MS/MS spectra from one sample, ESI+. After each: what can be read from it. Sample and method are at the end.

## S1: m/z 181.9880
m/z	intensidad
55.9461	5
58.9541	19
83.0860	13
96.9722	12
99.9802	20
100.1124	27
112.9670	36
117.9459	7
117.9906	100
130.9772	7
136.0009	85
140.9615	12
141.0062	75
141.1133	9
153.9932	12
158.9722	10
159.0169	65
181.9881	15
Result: Mass differences fit CO to 153.9932. Retention time: 1.8 min. Collision energy 35.

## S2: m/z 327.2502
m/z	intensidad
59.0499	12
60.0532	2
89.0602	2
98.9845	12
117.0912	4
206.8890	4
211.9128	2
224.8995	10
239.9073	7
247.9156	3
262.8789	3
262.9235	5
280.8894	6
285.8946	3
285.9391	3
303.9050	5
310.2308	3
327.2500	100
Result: Low-mass fragments fit 117.0912 C6H13O2+, 89.0602 C4H9O2+. Retention time: 1.9 min. Collision energy 35.

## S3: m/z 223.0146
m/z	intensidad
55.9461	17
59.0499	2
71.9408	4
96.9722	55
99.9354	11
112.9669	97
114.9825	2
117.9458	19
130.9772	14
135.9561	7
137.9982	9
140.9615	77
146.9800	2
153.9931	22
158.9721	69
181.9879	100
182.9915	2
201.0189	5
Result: Likely inorganic or metal-containing ion. Estimated probability 0.80. Retention time: 1.8 min. Collision energy 35.

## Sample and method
Instrument: Thermo Q Exactive Orbitrap
Sample: run type: blank
Project: Metabolomic analysis of Axon Regeneration in Xenopus laevis Retina
Repository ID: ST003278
